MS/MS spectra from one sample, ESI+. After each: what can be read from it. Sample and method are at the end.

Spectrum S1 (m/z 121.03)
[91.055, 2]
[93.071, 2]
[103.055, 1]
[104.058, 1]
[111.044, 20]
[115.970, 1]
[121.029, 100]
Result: No confident match or formula. Elutes at 142 s.

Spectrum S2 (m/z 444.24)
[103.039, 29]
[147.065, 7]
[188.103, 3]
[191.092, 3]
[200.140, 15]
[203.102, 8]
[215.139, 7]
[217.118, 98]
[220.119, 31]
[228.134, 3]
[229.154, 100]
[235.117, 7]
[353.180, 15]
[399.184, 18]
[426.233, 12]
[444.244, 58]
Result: By mass alone: 147.065 C6H11O4+, 103.039 C4H7O3+. Elutes at 142 s.

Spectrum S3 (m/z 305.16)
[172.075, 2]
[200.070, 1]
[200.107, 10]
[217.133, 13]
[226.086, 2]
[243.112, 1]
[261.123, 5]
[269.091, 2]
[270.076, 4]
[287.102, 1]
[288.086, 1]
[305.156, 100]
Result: No annotation. Elutes at 144 s.

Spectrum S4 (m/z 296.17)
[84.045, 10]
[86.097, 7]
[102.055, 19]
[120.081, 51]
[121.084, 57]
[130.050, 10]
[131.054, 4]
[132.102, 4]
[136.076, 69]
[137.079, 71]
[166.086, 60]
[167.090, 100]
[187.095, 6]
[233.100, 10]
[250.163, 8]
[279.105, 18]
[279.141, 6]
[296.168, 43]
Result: By mass alone: 102.055 C4H8NO2+, 86.097 C5H12N+, 84.045 C4H6NO+. Elutes at 146 s.

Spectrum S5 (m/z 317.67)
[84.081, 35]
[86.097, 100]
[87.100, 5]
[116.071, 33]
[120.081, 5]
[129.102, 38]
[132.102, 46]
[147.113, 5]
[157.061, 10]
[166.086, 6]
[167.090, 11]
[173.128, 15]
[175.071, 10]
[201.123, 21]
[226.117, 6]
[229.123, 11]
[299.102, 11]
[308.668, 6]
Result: By mass alone: 116.071 C5H10NO2+, 86.097 C5H12N+, 84.081 C5H10N+. Elutes at 146 s.

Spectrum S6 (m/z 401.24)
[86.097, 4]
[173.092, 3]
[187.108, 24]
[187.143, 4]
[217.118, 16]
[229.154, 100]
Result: Unassigned. Elutes at 148 s.

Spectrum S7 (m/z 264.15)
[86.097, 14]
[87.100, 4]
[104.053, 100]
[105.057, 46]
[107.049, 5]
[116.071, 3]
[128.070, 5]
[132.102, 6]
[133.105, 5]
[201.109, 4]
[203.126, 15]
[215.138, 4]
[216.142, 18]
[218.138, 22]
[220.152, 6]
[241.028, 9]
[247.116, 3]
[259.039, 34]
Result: By mass alone: 86.097 C5H12N+. Elutes at 148 s.

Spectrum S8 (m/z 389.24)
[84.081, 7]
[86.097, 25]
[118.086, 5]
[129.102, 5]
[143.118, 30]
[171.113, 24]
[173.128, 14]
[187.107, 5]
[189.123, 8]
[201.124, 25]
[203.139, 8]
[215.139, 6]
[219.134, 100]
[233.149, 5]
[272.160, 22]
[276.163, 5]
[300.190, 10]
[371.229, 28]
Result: By mass alone: 173.128 C8H17N2O2+, 171.113 C8H15N2O2+, 143.118 C7H15N2O+, 129.102 C6H13N2O+, 118.086 C5H12NO2+, 86.097 C5H12N+, 84.081 C5H10N+. Elutes at 149 s.

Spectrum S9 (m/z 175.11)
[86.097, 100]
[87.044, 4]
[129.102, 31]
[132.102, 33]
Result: By mass alone: 86.097 C5H12N+. Elutes at 151 s.

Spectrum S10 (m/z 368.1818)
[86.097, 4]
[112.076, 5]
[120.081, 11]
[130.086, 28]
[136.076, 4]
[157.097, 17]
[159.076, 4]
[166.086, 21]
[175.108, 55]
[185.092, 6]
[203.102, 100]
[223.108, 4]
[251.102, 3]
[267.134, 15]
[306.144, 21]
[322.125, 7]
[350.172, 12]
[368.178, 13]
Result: By mass alone: 157.097 C7H13N2O2+, 130.086 C6H12NO2+, 120.081 C8H10N+. Elutes at 151 s.

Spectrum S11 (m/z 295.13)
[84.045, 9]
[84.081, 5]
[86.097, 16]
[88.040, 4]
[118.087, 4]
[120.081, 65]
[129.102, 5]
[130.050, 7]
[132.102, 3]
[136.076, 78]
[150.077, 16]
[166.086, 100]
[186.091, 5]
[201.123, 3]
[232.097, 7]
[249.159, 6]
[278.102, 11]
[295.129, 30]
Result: By mass alone: 150.077 C6H8N5+, 136.076 C8H10NO+, 130.050 C5H8NO3+, 129.102 C6H13N2O+, 120.081 C8H10N+, 86.097 C5H12N+, 84.081 C5H10N+, 84.045 C4H6NO+. Elutes at 152 s.

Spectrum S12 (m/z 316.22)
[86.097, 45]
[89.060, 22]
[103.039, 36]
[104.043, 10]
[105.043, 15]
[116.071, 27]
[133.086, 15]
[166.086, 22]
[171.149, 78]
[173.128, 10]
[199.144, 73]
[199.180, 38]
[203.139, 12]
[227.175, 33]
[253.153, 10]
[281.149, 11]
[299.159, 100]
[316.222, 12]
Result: By mass alone: 133.086 C6H13O3+, 116.071 C5H10NO2+, 103.039 C4H7O3+, 89.060 C4H9O2+, 86.097 C5H12N+. Elutes at 153 s.

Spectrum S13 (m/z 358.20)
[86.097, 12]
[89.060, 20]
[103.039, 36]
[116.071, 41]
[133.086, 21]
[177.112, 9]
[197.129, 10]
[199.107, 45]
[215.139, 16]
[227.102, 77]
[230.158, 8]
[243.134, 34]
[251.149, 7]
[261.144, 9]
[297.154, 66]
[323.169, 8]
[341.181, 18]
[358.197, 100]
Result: By mass alone: 133.086 C6H13O3+, 116.071 C5H10NO2+, 103.039 C4H7O3+, 89.060 C4H9O2+, 86.097 C5H12N+. Elutes at 153 s.

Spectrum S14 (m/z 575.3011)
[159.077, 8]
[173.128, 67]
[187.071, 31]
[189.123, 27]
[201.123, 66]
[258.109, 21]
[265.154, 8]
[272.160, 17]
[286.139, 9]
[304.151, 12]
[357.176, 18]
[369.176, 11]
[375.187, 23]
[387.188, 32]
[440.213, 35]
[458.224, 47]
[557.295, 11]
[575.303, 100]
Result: By mass alone: 173.128 C8H17N2O2+, 159.077 C6H11N2O3+. Elutes at 155 s.

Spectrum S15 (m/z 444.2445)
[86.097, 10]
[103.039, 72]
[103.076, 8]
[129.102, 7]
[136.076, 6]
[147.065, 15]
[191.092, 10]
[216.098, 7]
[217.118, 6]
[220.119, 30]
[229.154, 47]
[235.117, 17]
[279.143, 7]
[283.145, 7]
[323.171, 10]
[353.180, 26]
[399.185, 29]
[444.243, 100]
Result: By mass alone: 136.076 C8H10NO+, 129.102 C6H13N2O+, 103.076 C5H11O2+, 103.039 C4H7O3+, 86.097 C5H12N+. Elutes at 156 s.

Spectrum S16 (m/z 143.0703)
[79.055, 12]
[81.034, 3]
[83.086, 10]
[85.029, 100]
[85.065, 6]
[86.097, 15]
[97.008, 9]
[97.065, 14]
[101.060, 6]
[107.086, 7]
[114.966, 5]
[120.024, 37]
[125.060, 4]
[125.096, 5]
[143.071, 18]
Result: By mass alone: 101.060 C5H9O2+, 97.065 C6H9O+, 85.065 C5H9O+, 85.029 C4H5O2+, 83.086 C6H11+, 79.055 C6H7+. Elutes at 157 s.

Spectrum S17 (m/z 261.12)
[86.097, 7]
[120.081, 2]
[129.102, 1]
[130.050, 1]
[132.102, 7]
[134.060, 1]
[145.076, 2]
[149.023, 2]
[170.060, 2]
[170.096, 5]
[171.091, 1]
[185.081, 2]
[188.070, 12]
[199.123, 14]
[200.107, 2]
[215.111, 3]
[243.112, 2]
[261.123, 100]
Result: By mass alone: 132.102 C6H14NO2+, 130.050 C5H8NO3+, 129.102 C6H13N2O+, 120.081 C8H10N+, 86.097 C5H12N+. Elutes at 159 s.

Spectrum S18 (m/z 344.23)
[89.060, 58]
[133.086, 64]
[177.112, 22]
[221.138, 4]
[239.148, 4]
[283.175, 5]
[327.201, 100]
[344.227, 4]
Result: By mass alone: 133.086 C6H13O3+, 89.060 C4H9O2+. Elutes at 160 s.

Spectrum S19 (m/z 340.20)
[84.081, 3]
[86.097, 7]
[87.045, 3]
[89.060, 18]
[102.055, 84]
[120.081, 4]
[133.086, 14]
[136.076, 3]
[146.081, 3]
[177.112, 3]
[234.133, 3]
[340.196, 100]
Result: By mass alone: 133.086 C6H13O3+, 102.055 C4H8NO2+, 89.060 C4H9O2+, 86.097 C5H12N+. Elutes at 160 s.

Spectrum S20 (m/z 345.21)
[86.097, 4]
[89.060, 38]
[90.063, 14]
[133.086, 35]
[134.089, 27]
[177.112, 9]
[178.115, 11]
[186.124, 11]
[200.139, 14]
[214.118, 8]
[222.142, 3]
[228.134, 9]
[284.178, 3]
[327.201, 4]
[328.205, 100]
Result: By mass alone: 133.086 C6H13O3+, 89.060 C4H9O2+. Elutes at 162 s.

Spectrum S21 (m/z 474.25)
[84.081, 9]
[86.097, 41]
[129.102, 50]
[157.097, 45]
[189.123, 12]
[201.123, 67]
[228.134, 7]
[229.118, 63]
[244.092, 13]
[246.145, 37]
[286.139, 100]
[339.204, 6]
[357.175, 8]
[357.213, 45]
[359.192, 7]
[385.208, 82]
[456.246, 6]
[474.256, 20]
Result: By mass alone: 157.097 C7H13N2O2+, 129.102 C6H13N2O+, 86.097 C5H12N+, 84.081 C5H10N+. Elutes at 162 s.

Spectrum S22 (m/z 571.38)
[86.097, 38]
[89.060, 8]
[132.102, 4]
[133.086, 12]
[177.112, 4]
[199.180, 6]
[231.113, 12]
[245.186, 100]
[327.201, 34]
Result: By mass alone: 133.086 C6H13O3+, 89.060 C4H9O2+, 86.097 C5H12N+. Elutes at 162 s.

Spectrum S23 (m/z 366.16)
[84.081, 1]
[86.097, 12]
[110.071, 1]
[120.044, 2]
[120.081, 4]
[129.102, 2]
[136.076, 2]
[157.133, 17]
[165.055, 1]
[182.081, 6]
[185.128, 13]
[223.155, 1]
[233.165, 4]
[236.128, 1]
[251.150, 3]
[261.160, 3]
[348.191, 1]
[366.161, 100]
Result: By mass alone: 157.133 C8H17N2O+, 136.076 C8H10NO+, 129.102 C6H13N2O+, 120.081 C8H10N+, 110.071 C5H8N3+, 86.097 C5H12N+, 84.081 C5H10N+. Elutes at 162 s.

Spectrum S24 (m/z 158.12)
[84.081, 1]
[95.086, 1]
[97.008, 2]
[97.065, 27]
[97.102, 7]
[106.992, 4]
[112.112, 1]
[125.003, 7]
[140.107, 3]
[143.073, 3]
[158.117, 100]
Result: Unassigned. Elutes at 163 s.

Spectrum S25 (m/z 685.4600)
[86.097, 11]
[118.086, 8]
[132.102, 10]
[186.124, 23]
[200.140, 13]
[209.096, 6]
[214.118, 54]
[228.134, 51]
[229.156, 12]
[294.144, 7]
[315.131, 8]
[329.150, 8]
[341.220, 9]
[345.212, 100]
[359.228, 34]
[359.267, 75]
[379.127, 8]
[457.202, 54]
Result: By mass alone: 132.102 C6H14NO2+, 118.086 C5H12NO2+. Elutes at 163 s.

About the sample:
Sample origin: Homo sapiens
Acquired on: Q Exactive
Method: Q Exactive
Material: feces
Project: AMG SeedGrant
